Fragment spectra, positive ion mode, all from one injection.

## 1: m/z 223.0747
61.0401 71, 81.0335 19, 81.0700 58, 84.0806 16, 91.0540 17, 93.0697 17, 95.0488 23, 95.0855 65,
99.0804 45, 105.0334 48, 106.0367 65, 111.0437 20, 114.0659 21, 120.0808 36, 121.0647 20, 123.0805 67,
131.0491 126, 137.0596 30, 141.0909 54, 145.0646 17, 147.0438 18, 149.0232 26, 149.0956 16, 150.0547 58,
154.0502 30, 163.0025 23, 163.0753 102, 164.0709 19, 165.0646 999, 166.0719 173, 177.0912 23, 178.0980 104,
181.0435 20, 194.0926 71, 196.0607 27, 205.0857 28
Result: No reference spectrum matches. No confident formula. Fragments with one fitting formula: 141.0909 C8H13O2+, 95.0855 C7H11+, 81.0700 C6H9+. RT 1.3 min.

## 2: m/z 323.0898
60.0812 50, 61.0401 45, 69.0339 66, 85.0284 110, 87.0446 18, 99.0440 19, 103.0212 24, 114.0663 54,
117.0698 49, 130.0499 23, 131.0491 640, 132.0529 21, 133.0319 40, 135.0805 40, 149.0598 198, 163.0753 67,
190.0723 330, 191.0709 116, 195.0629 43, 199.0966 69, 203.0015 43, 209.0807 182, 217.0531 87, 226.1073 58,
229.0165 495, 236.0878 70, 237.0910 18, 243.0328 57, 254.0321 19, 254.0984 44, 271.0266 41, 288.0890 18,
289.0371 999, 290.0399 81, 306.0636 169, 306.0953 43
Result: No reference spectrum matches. Tentative formulas, best first: C11H19N2O7S+ (score 0.29, explains 60%); C14H16ClN4O3+ (score 0.13, explains 66%). Precursor loses NH3 to 306.0636. Fragments with one fitting formula: 114.0663 C4H8N3O+, 85.0284 C4H5O2+, 69.0339 C4H5O+, 60.0812 C3H10N+. RT 1.3 min.

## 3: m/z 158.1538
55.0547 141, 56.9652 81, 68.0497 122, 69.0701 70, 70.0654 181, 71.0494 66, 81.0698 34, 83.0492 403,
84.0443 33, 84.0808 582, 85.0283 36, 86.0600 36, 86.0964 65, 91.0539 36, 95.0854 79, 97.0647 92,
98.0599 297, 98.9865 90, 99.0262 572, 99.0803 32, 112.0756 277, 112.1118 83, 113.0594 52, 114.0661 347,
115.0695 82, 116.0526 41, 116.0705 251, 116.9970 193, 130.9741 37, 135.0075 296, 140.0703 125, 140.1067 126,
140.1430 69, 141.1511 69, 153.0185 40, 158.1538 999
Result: Composition C9H20NO+; not identified further. RT 1.8 min.

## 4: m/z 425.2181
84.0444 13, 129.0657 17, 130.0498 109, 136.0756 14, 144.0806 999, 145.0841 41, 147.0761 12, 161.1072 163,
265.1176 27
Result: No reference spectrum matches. Tentative formulas, best first: C23H29N4O4+ (score 0.78, explains 100%). If right, neutral C23H28N4O4, [M+H]+. Under C23H29N4O4+: fragments: 161.1072 C10H13N2+, 144.0806 C10H10N+, 130.0498 C5H8NO3+. RT 1.5 min.

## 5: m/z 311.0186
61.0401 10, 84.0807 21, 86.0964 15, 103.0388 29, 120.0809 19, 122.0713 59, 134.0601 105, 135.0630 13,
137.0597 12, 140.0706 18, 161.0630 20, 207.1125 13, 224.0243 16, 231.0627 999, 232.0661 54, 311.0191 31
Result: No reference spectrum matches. No confident formula. Precursor loses SO3 to 231.0627. RT 1.3 min.

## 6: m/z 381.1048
61.0401 50, 74.0601 19, 81.0335 15, 81.0698 16, 93.0700 103 (C7H9+), 95.0857 19, 105.0336 39, 109.0649 17,
114.0662 42, 118.0651 41 (C8H8N+), 120.0805 37, 123.0265 15, 123.0803 19, 127.0755 33, 130.0497 16, 133.1012 21,
139.0577 179, 141.0912 17, 151.0751 74 (C9H11O2+), 151.1120 58 (C10H15O+), 166.0862 21, 169.0858 80 (C9H13O3+), 169.1229 16, 171.0763 20,
187.0608 38, 187.0794 16, 187.0964 110, 188.1002 15, 189.0877 21, 202.0474 999 (C9H9NNaO3+ (C9H9NO3 lost)), 203.0504 20, 205.0483 36,
206.0819 18, 217.0813 15, 311.1247 39, 335.1044 18
Result: Best ion formula, uncertain: C18H18N2NaO6+. Another ion of the same compound would help confirm this. (p = 0.76). RT 1.4 min.

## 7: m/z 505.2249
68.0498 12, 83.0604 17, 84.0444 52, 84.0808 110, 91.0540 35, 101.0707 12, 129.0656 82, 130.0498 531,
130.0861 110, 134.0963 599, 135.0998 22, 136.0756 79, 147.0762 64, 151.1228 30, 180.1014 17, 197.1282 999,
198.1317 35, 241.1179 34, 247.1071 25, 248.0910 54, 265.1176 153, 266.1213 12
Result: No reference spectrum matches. No confident formula. Fragments with one fitting formula: 147.0762 C5H11N2O3+, 136.0756 C8H10NO+, 134.0963 C9H12N+, 130.0861 C6H12NO2+, 130.0498 C5H8NO3+, 129.0656 C5H9N2O2+, 84.0808 C5H10N+, 84.0444 C4H6NO+. RT 1.5 min.

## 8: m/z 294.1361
58.9955 15, 60.0811 240 (C3H10N+), 71.0493 17, 77.0057 851 (C2H5OS+), 81.0335 15, 84.0446 20, 84.0809 37, 85.0285 161 (C4H5O2+),
91.0542 51 (C7H7+), 93.0700 14, 94.0320 999 (C2H8NOS+), 95.0856 36, 105.0336 14, 109.1011 18, 111.0805 18, 116.0707 16,
119.0855 47 (C9H11+ (C3H13NO5S lost)), 120.0806 50 (C8H10N+ (C4H14O5S lost)), 122.0269 14, 130.0499 20, 137.0960 82 (C9H13O+ (C3H11NO4S lost)), 144.0806 37, 144.1016 32, 147.0440 194 (C9H7O2+ (C3H17NO3S lost)),
148.0477 16, 149.0960 17, 150.0551 20, 152.0704 46 (C8H10NO2+ (C4H14O3S lost)), 155.1065 152 (C9H15O2+ (C3H9NO3S lost)), 162.0221 68 (C5H8NO3S+ (C7H16O2 lost)), 166.0861 43 (C9H12NO2+ (C3H12O3S lost)), 167.1070 17,
215.0672 14, 231.1117 39, 236.0912 16, 277.1130 36
Result: Likely formula C12H23NO5S ([M+H]+, ion C12H24NO5S+). A better scan would help confirm this. (p = 0.88). RT 1.8 min.

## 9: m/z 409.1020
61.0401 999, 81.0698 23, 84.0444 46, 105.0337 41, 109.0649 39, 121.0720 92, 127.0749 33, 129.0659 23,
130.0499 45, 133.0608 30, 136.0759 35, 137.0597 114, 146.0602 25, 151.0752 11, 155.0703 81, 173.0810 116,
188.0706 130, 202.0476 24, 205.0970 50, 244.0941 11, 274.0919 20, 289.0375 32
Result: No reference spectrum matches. Tentative formulas, best first: C13H21N4O9S+ (score 0.50, explains 100%); C21H17N2O7+ (score 0.42, explains 91%). Fragments with one fitting formula: 155.0703 C8H11O3+. RT 1.3 min.

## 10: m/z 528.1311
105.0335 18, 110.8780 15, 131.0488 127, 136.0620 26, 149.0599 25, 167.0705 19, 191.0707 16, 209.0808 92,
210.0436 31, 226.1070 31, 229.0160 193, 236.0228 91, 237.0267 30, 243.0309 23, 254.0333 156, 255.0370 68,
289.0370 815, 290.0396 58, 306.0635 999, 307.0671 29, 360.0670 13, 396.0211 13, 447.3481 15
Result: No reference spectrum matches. Tentative formulas, best first: C26H26NO9S+ (score 0.56, explains 95%). Under C26H26NO9S+: fragment formulas: 306.0635 C11H16NO7S+, 289.0370 C11H13O7S+, 254.0333 C7H12NO7S+, 236.0228 C7H10NO6S+, 229.0160 C9H9O5S+, 209.0808 C11H13O4+, 131.0488 C9H7O+. RT 1.3 min.

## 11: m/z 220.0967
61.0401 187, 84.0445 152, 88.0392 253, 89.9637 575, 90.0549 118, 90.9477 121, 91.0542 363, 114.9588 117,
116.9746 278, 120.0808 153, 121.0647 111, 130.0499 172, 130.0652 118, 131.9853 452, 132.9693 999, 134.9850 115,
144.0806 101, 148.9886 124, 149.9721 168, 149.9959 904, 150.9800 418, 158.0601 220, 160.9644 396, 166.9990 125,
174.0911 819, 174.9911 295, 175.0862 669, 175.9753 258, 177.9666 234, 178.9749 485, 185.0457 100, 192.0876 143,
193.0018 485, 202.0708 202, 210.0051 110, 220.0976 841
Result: Best ion formula, uncertain: C12H14NO3+. Another ion of the same compound would help confirm this. Some main peaks are unassigned, so the spectrum may be mixed. RT 1.9 min.

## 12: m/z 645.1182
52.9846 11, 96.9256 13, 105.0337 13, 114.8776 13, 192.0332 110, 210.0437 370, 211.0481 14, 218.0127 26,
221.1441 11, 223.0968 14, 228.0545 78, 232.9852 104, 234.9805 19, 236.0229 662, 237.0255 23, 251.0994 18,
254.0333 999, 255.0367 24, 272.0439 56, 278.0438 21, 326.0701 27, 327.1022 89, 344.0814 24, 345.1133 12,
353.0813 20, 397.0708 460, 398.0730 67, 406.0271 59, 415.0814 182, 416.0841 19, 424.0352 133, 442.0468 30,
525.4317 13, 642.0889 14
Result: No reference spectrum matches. Tentative formulas, best first: C20H31N4O16P2+ (score 0.20, explains 100%). RT 1.4 min.

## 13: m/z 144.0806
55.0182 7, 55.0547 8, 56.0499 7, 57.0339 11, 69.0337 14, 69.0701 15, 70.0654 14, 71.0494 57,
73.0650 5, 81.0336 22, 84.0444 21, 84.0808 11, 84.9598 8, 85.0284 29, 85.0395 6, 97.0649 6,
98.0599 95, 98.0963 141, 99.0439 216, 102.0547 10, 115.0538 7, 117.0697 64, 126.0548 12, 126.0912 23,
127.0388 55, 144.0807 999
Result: Best ion formula, uncertain: C10H10N+. The call may need more than this one scan. RT 1.5 min.

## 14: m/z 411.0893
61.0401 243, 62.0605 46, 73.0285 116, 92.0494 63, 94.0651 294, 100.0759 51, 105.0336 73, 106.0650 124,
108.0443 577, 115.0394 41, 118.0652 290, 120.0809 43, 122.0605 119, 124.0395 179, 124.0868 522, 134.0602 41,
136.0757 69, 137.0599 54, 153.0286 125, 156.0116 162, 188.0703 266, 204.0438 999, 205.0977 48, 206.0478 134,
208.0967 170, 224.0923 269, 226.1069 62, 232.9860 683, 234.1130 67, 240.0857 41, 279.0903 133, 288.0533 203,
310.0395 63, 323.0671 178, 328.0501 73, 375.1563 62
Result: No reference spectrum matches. No confident formula. Fragments with one fitting formula: 137.0599 C8H9O2+, 136.0757 C8H10NO+, 124.0868 C6H10N3+, 124.0395 C6H6NO2+, 122.0605 C7H8NO+, 118.0652 C8H8N+, 108.0443 C6H6NO+, 106.0650 C7H8N+, 100.0759 C5H10NO+, 94.0651 C6H8N+, 92.0494 C6H6N+, 73.0285 C3H5O2+. RT 1.3 min.

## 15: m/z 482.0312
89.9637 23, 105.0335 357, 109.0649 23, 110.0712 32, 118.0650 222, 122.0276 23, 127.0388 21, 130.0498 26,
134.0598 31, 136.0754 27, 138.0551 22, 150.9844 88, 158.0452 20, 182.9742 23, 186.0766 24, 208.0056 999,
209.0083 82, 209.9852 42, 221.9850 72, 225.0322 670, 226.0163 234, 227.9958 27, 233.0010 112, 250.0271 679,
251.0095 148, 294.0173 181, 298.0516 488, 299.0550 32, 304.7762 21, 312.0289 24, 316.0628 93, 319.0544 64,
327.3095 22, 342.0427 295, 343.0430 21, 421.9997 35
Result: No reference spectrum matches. Tentative formulas, best first: C18H16N3O9S2+ (score 0.53, explains 97%). If right, neutral C18H15N3O9S2, [M+H]+. Under C18H16N3O9S2+: fragments: 342.0427 C17H12NO5S+, 316.0628 C16H14NO4S+, 294.0173 C11H8N3O5S+, 250.0271 C10H8N3O3S+, 226.0163 C9H8NO4S+, 225.0322 C9H9N2O3S+, 208.0056 C9H6NO3S+, 118.0650 C8H8N+, 105.0335 C7H5O+. RT 1.3 min.

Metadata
Organism or sample type: Homo sapiens
Instrument: Q Exactive
Preparation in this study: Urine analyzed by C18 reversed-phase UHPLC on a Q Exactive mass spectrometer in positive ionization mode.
Method: C18 RP-UHPLC positive mode, Q Exactive
Material: urine
Clinical group: healthy
Dataset: SEED Grants - - Urine
